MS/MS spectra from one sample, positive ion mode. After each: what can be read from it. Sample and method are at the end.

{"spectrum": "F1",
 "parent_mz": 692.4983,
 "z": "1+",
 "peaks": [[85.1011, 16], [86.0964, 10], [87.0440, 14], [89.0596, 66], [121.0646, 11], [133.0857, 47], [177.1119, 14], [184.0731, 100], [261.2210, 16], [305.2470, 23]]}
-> By mass alone: 89.0596 C4H9O2+, 87.0440 C4H7O2+, 86.0964 C5H12N+, 85.1011 C6H13+. Commonly read as 89.0596 (polyethylene glycol unit), though other structures fit. Retention 341 s.

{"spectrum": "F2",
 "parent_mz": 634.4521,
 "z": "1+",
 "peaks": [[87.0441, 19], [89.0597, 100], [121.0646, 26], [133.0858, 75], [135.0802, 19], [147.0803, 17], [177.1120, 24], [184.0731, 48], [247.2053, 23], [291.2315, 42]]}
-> By mass alone: 89.0597 C4H9O2+, 87.0441 C4H7O2+. Commonly read as 89.0597 (polyethylene glycol unit), though other structures fit. Retention 338 s.

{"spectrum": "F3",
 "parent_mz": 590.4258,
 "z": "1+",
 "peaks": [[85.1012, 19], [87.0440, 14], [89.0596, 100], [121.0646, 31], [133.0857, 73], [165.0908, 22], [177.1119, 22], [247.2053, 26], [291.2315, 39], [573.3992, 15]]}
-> [M+NH4]+ of C31H56O9; a weak lead is CCCCCCCCCc1ccc(OCCOCCOCCOCCOCCOCCOCCOCCO)cc1 or something close to it. Class: Phenol ethers. Retention 336 s.
Peak formulas, by exact mass: 85.1012 = C6H13+ | 87.0440 = C4H7O2+ | 121.0646 = C8H9O+ | 165.0908 = C10H13O2+ | 247.2053 = C17H27O+ | 291.2315 = C19H31O2+ | 573.3992 = C31H57O9+ loss of NH3
Structure candidates for C31H56O9 [M+NH4]+, most likely first: CCCCCCCCCc1ccc(OCCOCCOCCOCCOCCOCCOCCOCCO)cc1: 0.30 | CCCCCCC(C)(C)c1ccc(OCCOCCOCCOCCOCCOCCOCCOCCO)cc1: 0.20 | other: 0.50

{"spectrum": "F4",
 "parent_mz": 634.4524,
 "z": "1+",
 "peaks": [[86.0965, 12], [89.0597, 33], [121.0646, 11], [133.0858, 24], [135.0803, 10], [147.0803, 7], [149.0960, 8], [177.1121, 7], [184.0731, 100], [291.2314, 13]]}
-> By mass alone: 89.0597 C4H9O2+, 86.0965 C5H12N+. Commonly read as 89.0597 (polyethylene glycol unit), though other structures fit. Retention 342 s.

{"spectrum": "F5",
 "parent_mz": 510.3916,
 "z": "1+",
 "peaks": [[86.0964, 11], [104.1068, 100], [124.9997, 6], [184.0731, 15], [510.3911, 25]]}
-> Likely the lipid LPC O-18:0 (C26H56NO6P, [M+H]+). Retention 346 s.
Peak formulas, by exact mass: 86.0964 = C5H12N+ | 104.1068 = C5H14NO+ | 124.9997 = C2H6O4P+ | 510.3911 = C26H57NO6P+ (precursor)

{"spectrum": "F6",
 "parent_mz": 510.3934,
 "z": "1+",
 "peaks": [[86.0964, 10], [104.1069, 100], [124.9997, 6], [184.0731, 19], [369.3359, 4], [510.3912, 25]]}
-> Likely formula C26H56NO6P ([M+H]+, ion C26H57NO6P+). Class: Glycerophospholipids. Retention 357 s.
Peak formulas, by exact mass: 86.0964 = C5H12N+ | 104.1069 = C5H14NO+ | 124.9997 = C2H6O4P+ | 369.3359 = C23H45O3+ | 510.3912 = C26H57NO6P+ (precursor)

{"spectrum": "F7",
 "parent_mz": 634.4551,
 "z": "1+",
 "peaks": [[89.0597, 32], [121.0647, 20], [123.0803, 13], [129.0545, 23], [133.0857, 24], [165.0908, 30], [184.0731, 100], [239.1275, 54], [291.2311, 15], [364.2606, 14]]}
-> By mass alone: 89.0597 C4H9O2+. Commonly read as 89.0597 (polyethylene glycol unit), though other structures fit. Retention 347 s.

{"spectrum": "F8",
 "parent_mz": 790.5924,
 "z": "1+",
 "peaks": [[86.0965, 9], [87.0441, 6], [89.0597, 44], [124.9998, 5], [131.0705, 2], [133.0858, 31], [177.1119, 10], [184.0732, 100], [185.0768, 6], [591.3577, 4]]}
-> By mass alone: 89.0597 C4H9O2+, 87.0441 C4H7O2+, 86.0965 C5H12N+. Commonly read as 89.0597 (polyethylene glycol unit), though other structures fit. Retention 356 s.

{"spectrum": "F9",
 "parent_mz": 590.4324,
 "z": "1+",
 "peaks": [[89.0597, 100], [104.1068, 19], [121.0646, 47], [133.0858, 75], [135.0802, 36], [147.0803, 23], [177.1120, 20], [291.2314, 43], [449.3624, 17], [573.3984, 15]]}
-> By mass alone: 104.1068 C5H14NO+, 89.0597 C4H9O2+. Commonly read as 104.1068 (choline), 89.0597 (polyethylene glycol unit), though other structures fit. Retention 348 s.

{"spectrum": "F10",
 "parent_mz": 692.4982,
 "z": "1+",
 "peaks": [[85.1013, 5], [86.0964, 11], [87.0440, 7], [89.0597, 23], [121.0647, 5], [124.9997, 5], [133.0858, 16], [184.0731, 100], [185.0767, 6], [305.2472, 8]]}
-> By mass alone: 89.0597 C4H9O2+, 87.0440 C4H7O2+, 86.0964 C5H12N+. Commonly read as 89.0597 (polyethylene glycol unit), though other structures fit. Retention 353 s.

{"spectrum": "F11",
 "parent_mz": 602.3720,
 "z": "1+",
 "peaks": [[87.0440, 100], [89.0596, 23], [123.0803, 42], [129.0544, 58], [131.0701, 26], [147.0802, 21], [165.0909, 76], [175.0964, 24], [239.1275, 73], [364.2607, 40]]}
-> Ion formula probably C27H56NO13+. The call may need more than this one scan. Retention 358 s.
Peak formulas, by exact mass: 87.0440 = C4H7O2+ | 89.0596 = C4H9O2+ | 123.0803 = C8H11O+ | 129.0544 = C6H9O3+ | 131.0701 = C6H11O3+ | 147.0802 = C10H11O+ | 165.0909 = C10H13O2+ | 175.0964 = C8H15O4+ | 239.1275 = C13H19O4+

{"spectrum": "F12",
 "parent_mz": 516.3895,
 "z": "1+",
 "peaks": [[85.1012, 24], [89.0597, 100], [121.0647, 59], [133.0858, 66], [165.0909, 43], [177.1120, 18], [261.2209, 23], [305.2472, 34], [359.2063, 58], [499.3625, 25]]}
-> [M+NH4]+ of C28H50O7; a weak lead is CCCCCCCCCCc1ccc(OCCOCCOCCOCCOCCOCCO)cc1 or something close to it. Class: Benzene and substituted derivatives. Retention 359 s.
Peak formulas, by exact mass: 85.1012 = C6H13+ | 121.0647 = C8H9O+ | 165.0909 = C10H13O2+ | 261.2209 = C18H29O+ | 359.2063 = C18H31O7+ | 499.3625 = C28H51O7+ loss of NH3
Structure candidates for C28H50O7 [M+NH4]+, most likely first: CCCCCCCCCCc1ccc(OCCOCCOCCOCCOCCOCCO)cc1: 0.30 | CCCCCCCC(C)(C)c1ccc(OCCOCCOCCOCCOCCOCCO)cc1 (in silico): 0.03 | other: 0.67

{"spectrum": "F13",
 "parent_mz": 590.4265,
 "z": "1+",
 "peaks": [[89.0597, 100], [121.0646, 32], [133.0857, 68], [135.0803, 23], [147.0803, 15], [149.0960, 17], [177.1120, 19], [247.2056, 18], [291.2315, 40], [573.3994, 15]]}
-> [M+NH4]+ of C31H56O9; a weak lead is CCCCCCCCCc1ccc(OCCOCCOCCOCCOCCOCCOCCOCCO)cc1 or something close to it. Class: Phenol ethers. Retention 342 s.
Peak formulas, by exact mass: 121.0646 = C8H9O+ | 135.0803 = C9H11O+ | 147.0803 = C10H11O+ | 149.0960 = C10H13O+ | 247.2056 = C17H27O+ | 291.2315 = C19H31O2+ | 573.3994 = C31H57O9+ loss of NH3
Structure candidates for C31H56O9 [M+NH4]+, most likely first: CCCCCCCCCc1ccc(OCCOCCOCCOCCOCCOCCOCCOCCO)cc1: 0.30 | CCCCCCC(C)(C)c1ccc(OCCOCCOCCOCCOCCOCCOCCOCCO)cc1: 0.20 | other: 0.50

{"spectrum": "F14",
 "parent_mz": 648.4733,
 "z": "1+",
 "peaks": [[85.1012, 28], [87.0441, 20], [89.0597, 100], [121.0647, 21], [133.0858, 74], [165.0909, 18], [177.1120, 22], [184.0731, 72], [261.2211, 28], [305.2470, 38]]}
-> By mass alone: 89.0597 C4H9O2+, 87.0441 C4H7O2+, 85.1012 C6H13+. Commonly read as 89.0597 (polyethylene glycol unit), though other structures fit. Retention 341 s.

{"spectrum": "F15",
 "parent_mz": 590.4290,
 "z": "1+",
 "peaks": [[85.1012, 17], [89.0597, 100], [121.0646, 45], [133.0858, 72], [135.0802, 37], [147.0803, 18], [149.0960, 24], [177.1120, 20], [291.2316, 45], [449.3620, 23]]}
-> [M+NH4]+ of C31H56O9; a weak lead is CCCCCCCCCc1ccc(OCCOCCOCCOCCOCCOCCOCCOCCO)cc1 or something close to it. Class: Phenol ethers. Retention 345 s.
Peak formulas, by exact mass: 85.1012 = C6H13+ | 121.0646 = C8H9O+ | 135.0802 = C9H11O+ | 147.0803 = C10H11O+ | 149.0960 = C10H13O+ | 291.2316 = C19H31O2+ | 449.3620 = C28H49O4+
Structure candidates for C31H56O9 [M+NH4]+, most likely first: CCCCCCCCCc1ccc(OCCOCCOCCOCCOCCOCCOCCOCCO)cc1: 0.30 | CCCCCCC(C)(C)c1ccc(OCCOCCOCCOCCOCCOCCOCCOCCO)cc1: 0.20 | other: 0.50

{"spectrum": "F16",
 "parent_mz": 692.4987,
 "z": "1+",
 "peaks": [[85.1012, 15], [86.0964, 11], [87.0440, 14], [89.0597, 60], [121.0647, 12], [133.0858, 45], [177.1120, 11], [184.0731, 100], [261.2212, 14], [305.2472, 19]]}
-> By mass alone: 89.0597 C4H9O2+, 87.0440 C4H7O2+, 86.0964 C5H12N+, 85.1012 C6H13+. Commonly read as 89.0597 (polyethylene glycol unit), though other structures fit. Retention 347 s.

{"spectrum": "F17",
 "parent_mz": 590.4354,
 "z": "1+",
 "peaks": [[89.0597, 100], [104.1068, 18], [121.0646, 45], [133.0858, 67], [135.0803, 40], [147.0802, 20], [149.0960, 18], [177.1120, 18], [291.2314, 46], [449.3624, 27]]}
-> By mass alone: 104.1068 C5H14NO+, 89.0597 C4H9O2+. Commonly read as 104.1068 (choline), 89.0597 (polyethylene glycol unit), though other structures fit. Candidate ion formulas, none certain: C30H60N3O8+ (score 0.08, explains 97%). Retention 347 s.

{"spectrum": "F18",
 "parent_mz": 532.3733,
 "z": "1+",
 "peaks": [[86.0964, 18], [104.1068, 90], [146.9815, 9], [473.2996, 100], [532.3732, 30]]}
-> Likely the lipid LPC O-18:0 (C26H56NO6P, [M+Na]+). Retention 344 s.
Peak formulas, by exact mass: 86.0964 = C5H12N+ | 104.1068 = C5H14NO+ | 146.9815 = C2H5NaO4P+ | 473.2996 = C23H47NaO6P+ loss of C3H9N | 532.3732 = C26H56NNaO6P+ (precursor)

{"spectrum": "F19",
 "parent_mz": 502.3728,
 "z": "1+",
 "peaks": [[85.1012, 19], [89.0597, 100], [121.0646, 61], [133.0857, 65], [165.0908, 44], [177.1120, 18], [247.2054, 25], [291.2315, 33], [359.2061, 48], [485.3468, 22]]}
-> [M+NH4]+ of C27H48O7; a weak lead is CCCCCCCCCc1ccc(OCCOCCOCCOCCOCCOCCO)cc1 or something close to it. Class: Benzene and substituted derivatives. Retention 339 s.
Peak formulas, by exact mass: 85.1012 = C6H13+ | 121.0646 = C8H9O+ | 165.0908 = C10H13O2+ | 247.2054 = C17H27O+ | 359.2061 = C18H31O7+ | 485.3468 = C27H49O7+ loss of NH3
Structure candidates for C27H48O7 [M+NH4]+, most likely first: CCCCCCC(C)(C)c1ccc(OCCOCCOCCOCCOCCOCCO)cc1: 0.21 | CCCCCCCCCc1ccc(OCCOCCOCCOCCOCCOCCO)cc1: 0.14 | other: 0.65

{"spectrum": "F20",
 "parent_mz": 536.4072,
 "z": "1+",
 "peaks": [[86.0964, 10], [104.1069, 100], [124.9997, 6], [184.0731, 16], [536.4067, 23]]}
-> Likely the lipid LPC O-20:1 (C28H58NO6P, [M+H]+). Retention 355 s.
Peak formulas, by exact mass: 86.0964 = C5H12N+ | 104.1069 = C5H14NO+ | 124.9997 = C2H6O4P+ | 536.4067 = C28H59NO6P+ (precursor)

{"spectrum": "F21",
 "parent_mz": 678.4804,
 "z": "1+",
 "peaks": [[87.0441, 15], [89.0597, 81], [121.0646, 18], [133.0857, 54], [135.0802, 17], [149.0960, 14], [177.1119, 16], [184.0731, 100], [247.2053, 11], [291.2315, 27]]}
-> By mass alone: 89.0597 C4H9O2+, 87.0441 C4H7O2+. Commonly read as 89.0597 (polyethylene glycol unit), though other structures fit. Retention 338 s.

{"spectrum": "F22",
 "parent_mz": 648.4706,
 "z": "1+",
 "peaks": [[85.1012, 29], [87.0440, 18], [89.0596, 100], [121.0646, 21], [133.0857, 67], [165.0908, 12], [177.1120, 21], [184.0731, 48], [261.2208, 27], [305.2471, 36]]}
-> By mass alone: 89.0596 C4H9O2+, 87.0440 C4H7O2+, 85.1012 C6H13+. Commonly read as 89.0596 (polyethylene glycol unit), though other structures fit. Retention 350 s.

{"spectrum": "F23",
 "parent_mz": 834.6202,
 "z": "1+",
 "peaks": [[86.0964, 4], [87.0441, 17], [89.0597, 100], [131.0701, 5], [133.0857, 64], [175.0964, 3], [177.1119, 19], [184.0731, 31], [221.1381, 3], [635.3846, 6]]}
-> By mass alone: 89.0597 C4H9O2+, 87.0441 C4H7O2+. Commonly read as 89.0597 (polyethylene glycol unit), though other structures fit. Retention 352 s.

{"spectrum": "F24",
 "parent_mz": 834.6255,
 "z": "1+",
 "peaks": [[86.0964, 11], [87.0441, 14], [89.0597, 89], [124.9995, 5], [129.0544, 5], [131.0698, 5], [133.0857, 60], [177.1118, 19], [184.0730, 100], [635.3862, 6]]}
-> By mass alone: 89.0597 C4H9O2+, 87.0441 C4H7O2+, 86.0964 C5H12N+. Commonly read as 89.0597 (polyethylene glycol unit), though other structures fit. Retention 353 s.

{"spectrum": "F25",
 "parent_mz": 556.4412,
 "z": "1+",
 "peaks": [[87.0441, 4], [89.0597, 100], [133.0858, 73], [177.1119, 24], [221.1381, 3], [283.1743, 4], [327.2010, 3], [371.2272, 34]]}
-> [M+NH4]+ of C28H58O9; probably Octaethylene glycol monododecyl ether, CCCCCCCCCCCCOCCOCCOCCOCCOCCOCCOCCOCCO or a near isomer. Class: Organooxygen compounds. Retention 336 s.
Peak formulas, by exact mass: 89.0597 = C4H9O2+ | 133.0858 = C6H13O3+ | 177.1119 = C8H17O4+ | 371.2272 = C16H35O9+
Structure candidates for C28H58O9 [M+NH4]+, most likely first: Octaethylene glycol monododecyl ether, CCCCCCCCCCCCOCCOCCOCCOCCOCCOCCOCCOCCO: 0.75 | other: 0.25

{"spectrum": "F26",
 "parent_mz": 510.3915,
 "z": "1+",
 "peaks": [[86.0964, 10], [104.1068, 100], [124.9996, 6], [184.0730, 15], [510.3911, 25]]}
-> Likely the lipid LPC O-18:0 (C26H56NO6P, [M+H]+). Retention 340 s.
Peak formulas, by exact mass: 86.0964 = C5H12N+ | 104.1068 = C5H14NO+ | 124.9996 = C2H6O4P+ | 510.3911 = C26H57NO6P+ (precursor)

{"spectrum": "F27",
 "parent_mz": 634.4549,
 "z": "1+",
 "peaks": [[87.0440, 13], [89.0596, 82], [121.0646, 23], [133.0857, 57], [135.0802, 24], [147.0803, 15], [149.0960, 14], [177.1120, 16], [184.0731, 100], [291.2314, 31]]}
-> By mass alone: 89.0596 C4H9O2+, 87.0440 C4H7O2+. Commonly read as 89.0596 (polyethylene glycol unit), though other structures fit. Retention 340 s.

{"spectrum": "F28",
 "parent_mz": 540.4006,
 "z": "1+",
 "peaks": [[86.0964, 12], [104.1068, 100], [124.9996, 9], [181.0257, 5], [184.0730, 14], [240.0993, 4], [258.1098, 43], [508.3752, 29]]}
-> Ion formula probably C27H59NO7P+. This ion alone may not settle the call. Retention 338 s.
Peak formulas, by exact mass: 86.0964 = C5H12N+ | 104.1068 = C5H14NO+ | 124.9996 = C2H6O4P+ | 181.0257 = C5H10O5P+ | 258.1098 = C8H21NO6P+ | 508.3752 = C26H55NO6P+ loss of CH4O

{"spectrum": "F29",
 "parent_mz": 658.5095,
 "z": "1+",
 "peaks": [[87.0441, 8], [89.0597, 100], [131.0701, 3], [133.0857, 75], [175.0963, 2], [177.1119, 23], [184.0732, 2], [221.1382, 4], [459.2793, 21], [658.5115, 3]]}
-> Likely formula C33H68O11 ([M+NH4]+, ion C33H72NO11+). Class: Organooxygen compounds. Retention 359 s.
Peak formulas, by exact mass: 87.0441 = C4H7O2+ | 89.0597 = C4H9O2+ | 133.0857 = C6H13O3+ | 177.1119 = C8H17O4+ | 221.1382 = C10H21O5+ | 459.2793 = C20H43O11+ | 658.5115 = C33H72NO11+ (precursor)
Structure candidates for C33H68O11 [M+NH4]+, most likely first: C13-Alcohol-10-ethoxylate, CCCCCCCCCCCCCOCCOCCOCCOCCOCCOCCOCCOCCOCCOCCO: 0.23 | CCCCCCCCCCCC(C)OCCOCCOCCOCCOCCOCCOCCOCCOCCOCCO: 0.20 | CC(C)CCCCCCCCCCOCCOCCOCCOCCOCCOCCOCCOCCOCCOCCO: 0.05 | other: 0.52

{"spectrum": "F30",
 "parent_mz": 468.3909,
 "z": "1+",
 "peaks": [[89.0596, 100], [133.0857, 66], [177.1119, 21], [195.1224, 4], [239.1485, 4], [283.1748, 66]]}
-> Likely formula C24H50O7 ([M+NH4]+, ion C24H54NO7+). Class: Organooxygen compounds. Retention 340 s.
Peak formulas, by exact mass: 195.1224 = C8H19O5+ | 239.1485 = C10H23O6+ | 283.1748 = C12H27O7+
Structure candidates for C24H50O7 [M+NH4]+, most likely first: Hexaethylene glycol monododecyl ether, CCCCCCCCCCCCOCCOCCOCCOCCOCCOCCO: 0.14 | CCCCCCCCCCC(C)OCCOCCOCCOCCOCCOCCO (in silico): 0.10 | CC(C)CC(C)CC(CC(C)C)OCCOCCOCCOCCOCCOCCO: 0.05 | other: 0.71

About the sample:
Organism or sample type: Tunicata
Mass spectrometer: 6545 Q-TOF LC/MS
Preparation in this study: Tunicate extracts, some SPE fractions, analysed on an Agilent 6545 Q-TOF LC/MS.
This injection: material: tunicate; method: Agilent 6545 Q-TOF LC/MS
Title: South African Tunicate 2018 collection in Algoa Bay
